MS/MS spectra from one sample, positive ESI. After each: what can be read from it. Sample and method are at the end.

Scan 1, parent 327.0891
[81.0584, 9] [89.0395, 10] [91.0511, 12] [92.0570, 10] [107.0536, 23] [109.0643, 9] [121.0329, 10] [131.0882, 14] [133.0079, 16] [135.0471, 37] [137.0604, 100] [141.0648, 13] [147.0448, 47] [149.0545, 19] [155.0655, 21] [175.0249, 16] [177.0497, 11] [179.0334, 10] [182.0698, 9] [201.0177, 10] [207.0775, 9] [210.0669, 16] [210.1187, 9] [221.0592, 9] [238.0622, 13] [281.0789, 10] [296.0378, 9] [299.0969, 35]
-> Best ion formula, uncertain: C18H15O6+. (p = 0.57). RT = 148 s.
Assigned peaks: m/z 281.0789 C17H13O4+ (loss of CH2O2); m/z 221.0592 C15H9O2+; m/z 179.0334 C9H7O4+; m/z 175.0249 C6H7O6+; m/z 147.0448 C9H7O2+; m/z 137.0604 C8H9O2+; m/z 109.0643 C7H9O+; m/z 89.0395 C7H5+

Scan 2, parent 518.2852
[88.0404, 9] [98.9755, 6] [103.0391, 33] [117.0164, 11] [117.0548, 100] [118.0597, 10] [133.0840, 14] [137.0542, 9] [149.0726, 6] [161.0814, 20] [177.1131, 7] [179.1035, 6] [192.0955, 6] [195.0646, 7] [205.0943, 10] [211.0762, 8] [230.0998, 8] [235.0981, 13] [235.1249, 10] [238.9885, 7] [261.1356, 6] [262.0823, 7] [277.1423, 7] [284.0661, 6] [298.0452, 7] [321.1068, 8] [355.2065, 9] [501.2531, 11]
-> Tentatively COC(=O)COCCOCCOCCOCCOCCOCCOCCOCCOCC(=O)O (C21H40O13, [M+NH4]+). This scan alone may not settle the call. (p = 0.60). RT = 137 s.
Ranked candidates for C21H40O13 [M+NH4]+: 0.60 COC(=O)COCCOCCOCCOCCOCCOCCOCCOCCOCC(=O)O; 0.40 none of these
Assigned peaks: m/z 501.2531 C21H41O13+ (loss of NH3); m/z 277.1423 C16H21O4+; m/z 238.9885 C2H7O13+; m/z 235.0981 C13H15O4+; m/z 230.0998 C10H16NO5+; m/z 211.0762 C14H11O2+; m/z 195.0646 C10H11O4+; m/z 177.1131 C8H17O4+; m/z 161.0814 C7H13O4+; m/z 117.0548 C5H9O3+; m/z 117.0164 C4H5O4+; m/z 103.0391 C4H7O3+

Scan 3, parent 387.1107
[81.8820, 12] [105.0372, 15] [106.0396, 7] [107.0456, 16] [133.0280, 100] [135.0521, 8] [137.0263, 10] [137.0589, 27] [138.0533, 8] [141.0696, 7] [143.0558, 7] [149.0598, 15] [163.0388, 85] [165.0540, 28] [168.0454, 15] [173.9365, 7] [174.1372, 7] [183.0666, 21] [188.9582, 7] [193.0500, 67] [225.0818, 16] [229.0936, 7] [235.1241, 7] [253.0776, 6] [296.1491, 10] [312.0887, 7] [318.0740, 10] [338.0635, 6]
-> The ion is C20H19O8+. This scan alone may not settle the call. (p = 0.97). RT = 145 s.
Assigned peaks: m/z 193.0500 C10H9O4+; m/z 183.0666 C9H11O4+; m/z 165.0540 C9H9O3+; m/z 163.0388 C9H7O3+; m/z 149.0598 C9H9O2+; m/z 141.0696 C11H9+; m/z 137.0589 C8H9O2+; m/z 133.0280 C8H5O2+

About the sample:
Acquired on: Maxis II HD Bruker q-TOF
Run type: standard
Material: 3-hydroxy-4-(2,6,7-trihydroxy-6-methylheptan-2-yl)benzoic acid
Data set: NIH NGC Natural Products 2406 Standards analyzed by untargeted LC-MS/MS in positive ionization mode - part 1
Tags: Natural Products, NIH, Standards, Spectral libraries, Pure compounds
